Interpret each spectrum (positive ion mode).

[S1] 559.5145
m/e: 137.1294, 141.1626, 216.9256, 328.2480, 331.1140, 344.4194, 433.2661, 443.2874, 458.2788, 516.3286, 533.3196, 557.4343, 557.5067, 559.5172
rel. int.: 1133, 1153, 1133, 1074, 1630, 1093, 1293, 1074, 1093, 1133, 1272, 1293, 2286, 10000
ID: Tentative composition C34H68N2NaO2+. Another ion of the same compound would help confirm this. Elutes at 10.5 min.

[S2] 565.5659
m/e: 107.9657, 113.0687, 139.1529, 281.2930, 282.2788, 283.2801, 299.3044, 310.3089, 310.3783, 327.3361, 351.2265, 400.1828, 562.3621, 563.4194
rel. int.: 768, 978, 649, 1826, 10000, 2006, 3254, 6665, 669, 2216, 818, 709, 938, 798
annotation: -, -, -, C18H37N2+, C18H36NO+, -, C18H39N2O+, C20H40NO+, -, C20H43N2O+, -, -, -, -
ID: C36H73N2O2+; most likely C36H72N2O2 as [M+H]+. No structure assigned. Confidence 0.81. Elutes at 10.6 min.
Ranked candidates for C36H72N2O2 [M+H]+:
- N-[2-(hexadecanoylamino)ethyl]octadecanamide, CCCCCCCCCCCCCCCCCC(=O)NCCNC(=O)CCCCCCCCCCCCCCC: 29%
- N-[4-(hexadecanoylamino)butyl]hexadecanamide, CCCCCCCCCCCCCCCC(=O)NCCCCNC(=O)CCCCCCCCCCCCCCC: 12%
- none of these: 59%

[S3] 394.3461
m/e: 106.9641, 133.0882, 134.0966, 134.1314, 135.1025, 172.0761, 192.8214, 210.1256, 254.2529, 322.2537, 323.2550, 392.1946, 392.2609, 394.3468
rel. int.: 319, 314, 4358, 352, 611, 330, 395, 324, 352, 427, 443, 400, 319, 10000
annotation: -, -, C9H12N+, -, -, -, -, C15H16N+ (C13H28 lost), -, C23H32N+ (C5H12 lost), -, -, -, C28H44N+ precursor
ID: C28H44N+; most likely C28H43N as [M+H]+. No structure assigned. Class: Benzene and substituted derivatives. Confidence 0.75. Elutes at 10.6 min.
Ranked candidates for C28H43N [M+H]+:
- DODPA, CC(C)(C)CC(C)(C)c1ccc(Nc2ccc(C(C)(C)CC(C)(C)C)cc2)cc1: 30%
- CCC(C)CC(C)(C)c1ccc(Nc2ccc(C(C)(C)CC(C)(C)C)cc2)cc1: 6%
- none of these: 64%

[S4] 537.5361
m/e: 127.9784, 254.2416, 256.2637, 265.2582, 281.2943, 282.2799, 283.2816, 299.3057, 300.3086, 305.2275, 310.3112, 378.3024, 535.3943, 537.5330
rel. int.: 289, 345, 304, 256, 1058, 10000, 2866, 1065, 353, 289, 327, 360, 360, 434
annotation: -, -, -, -, C18H37N2+, C18H36NO+, -, C18H39N2O+, -, -, -, -, -, C34H69N2O2+ precursor
ID: C34H69N2O2+; most likely C34H68N2O2 as [M+H]+. No structure assigned. This scan alone may not settle the call. Confidence 0.73. Elutes at 10.6 min.
Ranked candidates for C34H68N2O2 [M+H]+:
- N-[2-(hexadecanoylamino)ethyl]hexadecanamide, CCCCCCCCCCCCCCCC(=O)NCCNC(=O)CCCCCCCCCCCCCCC: 19%
- 2-hexyl-N-[2-(2-hexyldecanoylamino)ethyl]decanamide, CCCCCCCCC(CCCCCC)C(=O)NCCNC(=O)C(CCCCCC)CCCCCCCC: 3%
- none of these: 78%

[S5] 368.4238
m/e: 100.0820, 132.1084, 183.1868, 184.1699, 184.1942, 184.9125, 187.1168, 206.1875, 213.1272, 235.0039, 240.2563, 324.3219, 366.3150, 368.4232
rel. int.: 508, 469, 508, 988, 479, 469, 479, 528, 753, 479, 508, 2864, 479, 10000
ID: Tentative composition C25H54N+. This scan alone may not settle the call. Elutes at 10.7 min.

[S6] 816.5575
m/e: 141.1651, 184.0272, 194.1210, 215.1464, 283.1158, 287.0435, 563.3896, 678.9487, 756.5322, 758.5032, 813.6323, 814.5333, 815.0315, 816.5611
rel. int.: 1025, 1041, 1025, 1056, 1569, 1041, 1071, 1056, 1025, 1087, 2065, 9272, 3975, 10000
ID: Neutral losses: C2H4O2 to 756.5322. Elutes at 10.9 min.

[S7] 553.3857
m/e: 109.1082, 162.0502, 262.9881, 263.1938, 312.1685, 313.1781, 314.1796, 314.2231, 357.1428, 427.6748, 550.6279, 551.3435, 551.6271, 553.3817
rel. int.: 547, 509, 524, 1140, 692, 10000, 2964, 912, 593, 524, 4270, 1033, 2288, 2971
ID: [M+Na]+ of C33H54O5; a weak lead is vitamin e succinate, Cc1c(C)c2c(c(C)c1OC(=O)CCC(=O)O)CCC(C)(CCCC(C)CCCC(C)CCCC(C)C)O2 or something close to it. Elutes at 11.0 min.

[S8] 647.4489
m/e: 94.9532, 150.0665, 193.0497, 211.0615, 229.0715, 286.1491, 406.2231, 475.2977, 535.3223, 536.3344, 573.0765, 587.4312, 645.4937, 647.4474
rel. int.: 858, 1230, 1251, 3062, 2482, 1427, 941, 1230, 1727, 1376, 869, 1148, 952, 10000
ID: Tentative composition C36H64NaO8+. This scan alone may not settle the call. Elutes at 11.1 min.

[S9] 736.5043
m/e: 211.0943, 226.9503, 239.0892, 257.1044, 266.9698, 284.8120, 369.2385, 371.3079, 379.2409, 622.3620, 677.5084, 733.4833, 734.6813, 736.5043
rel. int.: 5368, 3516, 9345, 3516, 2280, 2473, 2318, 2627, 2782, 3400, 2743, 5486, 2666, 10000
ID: Formula candidates: C38H76NO8P2+ (score 0.14, explains 82%). Elutes at 11.1 min.

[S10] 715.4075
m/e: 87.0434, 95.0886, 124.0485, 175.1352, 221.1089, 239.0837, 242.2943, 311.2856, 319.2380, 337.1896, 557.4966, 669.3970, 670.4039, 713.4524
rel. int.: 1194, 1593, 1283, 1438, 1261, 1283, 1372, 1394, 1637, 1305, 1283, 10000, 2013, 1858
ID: Neutral losses: CH2O2 to 669.3970. Small ions: 87.0434 C4H7O2+. Elutes at 11.2 min.

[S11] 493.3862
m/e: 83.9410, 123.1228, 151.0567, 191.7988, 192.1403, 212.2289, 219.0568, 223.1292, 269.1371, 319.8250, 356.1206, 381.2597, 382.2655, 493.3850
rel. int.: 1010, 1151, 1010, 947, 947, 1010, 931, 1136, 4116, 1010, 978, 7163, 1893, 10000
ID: Tentative composition C28H54NaO5+. This scan alone may not settle the call. Elutes at 11.4 min.

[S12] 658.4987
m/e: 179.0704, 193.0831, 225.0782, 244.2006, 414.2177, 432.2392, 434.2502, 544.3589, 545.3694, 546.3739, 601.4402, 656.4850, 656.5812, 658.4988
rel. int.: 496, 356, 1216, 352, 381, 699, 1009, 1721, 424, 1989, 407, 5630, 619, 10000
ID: Formula candidates: C40H68NO6+ (score 0.08, explains 78%). Elutes at 11.4 min.

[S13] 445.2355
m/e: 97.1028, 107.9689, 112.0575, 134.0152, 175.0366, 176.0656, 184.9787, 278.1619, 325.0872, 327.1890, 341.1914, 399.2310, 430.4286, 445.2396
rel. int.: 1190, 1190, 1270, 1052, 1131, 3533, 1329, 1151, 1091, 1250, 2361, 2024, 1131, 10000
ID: Neutral losses: CH2O2 to 399.2310. Elutes at 11.7 min.

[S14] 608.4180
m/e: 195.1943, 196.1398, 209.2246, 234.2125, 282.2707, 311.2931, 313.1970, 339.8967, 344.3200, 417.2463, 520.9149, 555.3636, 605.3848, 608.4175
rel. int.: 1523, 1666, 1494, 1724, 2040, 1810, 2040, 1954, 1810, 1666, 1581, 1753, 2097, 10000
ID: Tentative composition C36H60NNaO3P+. Another ion of the same compound would help confirm this. Elutes at 11.8 min.

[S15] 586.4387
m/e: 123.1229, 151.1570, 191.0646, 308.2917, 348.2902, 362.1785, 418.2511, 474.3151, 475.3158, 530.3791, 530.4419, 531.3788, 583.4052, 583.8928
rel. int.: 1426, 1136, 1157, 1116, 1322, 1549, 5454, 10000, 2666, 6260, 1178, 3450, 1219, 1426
annotation: -, -, -, -, -, -, C24H37NO3P+ (C12H24 lost), C28H45NO3P+ (C8H16 lost), -, -, -, -, -, -
ID: C36H61NO3P+; most likely C36H60NO3P as [M+H]+. No structure assigned. Class: Benzene and substituted derivatives. This scan alone may not settle the call. Confidence 0.77. Elutes at 11.8 min.
Ranked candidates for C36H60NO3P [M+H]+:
- CCCCN(CCCC)P(=O)(Oc1ccc(C(C)(C)C)cc1C(C)(C)C)Oc1ccc(C(C)(C)C)cc1C(C)(C)C (in silico): 9%
- CC(C)(C)c1cc(C(C)(C)C)c(OP(N)(=O)Oc2c(C(C)(C)C)cc(C(C)(C)C)cc2C(C)(C)C)c(C(C)(C)C)c1 (in silico): 3%
- none of these: 88%

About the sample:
Sample origin: Stenotrophomonas maltophilia
Mass spectrometer: maXis
Study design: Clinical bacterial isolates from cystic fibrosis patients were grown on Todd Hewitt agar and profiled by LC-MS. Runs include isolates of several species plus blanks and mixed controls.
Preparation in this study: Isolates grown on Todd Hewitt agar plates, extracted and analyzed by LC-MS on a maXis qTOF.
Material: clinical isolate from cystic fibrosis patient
Medium: Todd Hewitt agar
Study: CF Strains Todd Hewitt Agar
Tags: Cystic fibrosis, bacterial isolates
Repository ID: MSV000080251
